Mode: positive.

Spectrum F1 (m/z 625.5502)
strong (>30%): 115.087 [C5H11N2O+] 365.316 [C22H41N2O2+]
medium (5-30%): 70.065 [C4H8N+] 337.284 [C20H37N2O2+] 347.305 351.300 [C21H39N2O2+] 366.300 [C22H40NO3+] 369.311 [C21H41N2O3+] 383.326 [C22H43N2O3+] 625.551 [C37H73N2O5+ precursor]
weak (<5%): 116.071 [C5H10NO2+] 141.066 159.076 352.284 355.295 [C20H39N2O3+] 357.311 366.320 401.338
ID: C37H73N2O5+; most likely C37H72N2O5 as [M+H]+. No structure assigned. Likely class: Carboxylic acids and derivatives. RT = 11.7 min.
Chance of each structure for C37H72N2O5 [M+H]+: Ornithine-containing lipid, CC(C)CCCCCCCCCCCC(=O)OC(CCCCCCCCCCCC(C)C)CC(=O)NC(CCCN)C(=O)O (19%) | CCCCCCCCCCCCCCC(CC(=O)NC(CCCN)C(=O)O)OC(=O)CCCCCCCCCCCC(C)C (in silico) (5%) | none of these (76%)

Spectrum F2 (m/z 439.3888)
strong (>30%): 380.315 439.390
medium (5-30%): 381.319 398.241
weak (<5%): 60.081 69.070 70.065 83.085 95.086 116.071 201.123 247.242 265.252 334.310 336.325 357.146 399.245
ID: Precursor loses C3H9N to 380.315. Small ions: 116.071 C5H10NO2+, 70.065 C4H8N+, 60.081 C3H10N+. No formula scored well. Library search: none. RT = 11.5 min

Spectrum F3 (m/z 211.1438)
strong (>30%): 211.144 [C11H19N2O2+ precursor]
medium (5-30%): 70.065 [C4H8N+] 170.096 183.149 [C10H19N2O+ (loss of CO)]
weak (<5%): 72.875 86.096 [C5H12N+] 98.060 [C5H8NO+] 128.951 155.154 [C9H19N2+ (loss of C2O2)] 169.076 169.097 [C8H13N2O2+ (loss of C3H6)] 169.977 170.117 [C9H16NO2+ (loss of C2H3N)] 170.154 171.076 171.099 171.113 [C8H15N2O2+ (loss of C3H4)]
ID: Ion formula C11H19N2O2+; adduct and structure open. Likely class: Carboxylic acids and derivatives. RT = 12.0 min

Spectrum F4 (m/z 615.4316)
strong (>30%): 201.123 [C9H17N2O3+] 397.306 [C22H41N2O4+]
medium (5-30%): 84.081 [C5H10N+] 165.102 [C9H13N2O+] 219.134 [C9H19N2O4+] 283.129 [C13H19N2O5+] 301.139 [C13H21N2O6+]
weak (<5%): 102.091 154.086 183.113 202.127 315.300 [C18H39N2O2+] 319.234 398.310 401.240 515.418
ID: [M+H]+ of C31H58N4O8; a weak lead is CC(C)CCCCCCCCCC(=O)N(O)CCCCCNC(=O)CCC(=O)N(O)CCCCCNC(=O)CCC(=O)O or something close to it. Likely class: Fatty Acyls. RT = 11.7 min.
Chance of each structure for C31H58N4O8 [M+H]+: CC(C)CCCCCCCCCC(=O)N(O)CCCCCNC(=O)CCC(=O)N(O)CCCCCNC(=O)CCC(=O)O (16%) | CCCCCCCCCCCCC(=O)N(O)CCCCCNC(=O)CCC(=O)N(O)CCCCCNC(=O)CCC(=O)O (in silico) (4%) | none of these (80%)

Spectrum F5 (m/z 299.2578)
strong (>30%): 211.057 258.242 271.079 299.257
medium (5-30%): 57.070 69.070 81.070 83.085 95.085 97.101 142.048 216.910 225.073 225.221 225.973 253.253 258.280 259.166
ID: Best ion formula, uncertain: C18H35O3+. RT = 12.1 min

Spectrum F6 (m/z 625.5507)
strong (>30%): 115.087 [C5H11N2O+] 365.316 [C22H41N2O2+]
medium (5-30%): 70.065 [C4H8N+] 337.285 [C20H37N2O2+] 347.305 351.300 [C21H39N2O2+] 355.295 [C20H39N2O3+] 366.300 [C22H40NO3+] 369.311 [C21H41N2O3+] 383.327 [C22H43N2O3+] 625.551 [C37H73N2O5+ precursor]
weak (<5%): 116.071 [C5H10NO2+] 141.066 159.077 333.290 357.311 [C20H41N2O3+] 366.320 401.338
ID: C37H73N2O5+; most likely C37H72N2O5 as [M+H]+. No structure assigned. Likely class: Carboxylic acids and derivatives. RT = 12.1 min.
Chance of each structure for C37H72N2O5 [M+H]+: Ornithine-containing lipid, CC(C)CCCCCCCCCCCC(=O)OC(CCCCCCCCCCCC(C)C)CC(=O)NC(CCCN)C(=O)O (19%) | CCCCCCCCCCCCCCC(CC(=O)NC(CCCN)C(=O)O)OC(=O)CCCCCCCCCCCC(C)C (in silico) (5%) | none of these (76%)

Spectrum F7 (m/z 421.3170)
strong (>30%): 376.259 [C21H34N3O3+ (loss of C2H7N)]
medium (5-30%): 377.262
weak (<5%): 394.270 421.318 [C23H41N4O3+ precursor]
ID: Best ion formula, uncertain: C23H41N4O3+. RT = 11.5 min

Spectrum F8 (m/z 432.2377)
strong (>30%): 119.086 [C9H11+] 135.081 [C9H11O+]
medium (5-30%): 50.041 50.056 109.101 [C8H13+] 113.870 121.101 [C9H13+] 125.096 [C8H13O+] 135.117 [C10H15+] 161.133 [C12H17+] 230.840 240.225 312.297
ID: Best ion formula, uncertain: C24H34NO6+. RT = 11.6 min

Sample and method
Sample origin: Micromonospora chokoriensis
Acquired on: Q Exactive
Sample: medium: A1 agar; method: Q Exactive; extract: Bligh and Dyer extraction, lower layer, methanol reconstituted
Dataset: Micromonospora DesFerrioxamines
Accession: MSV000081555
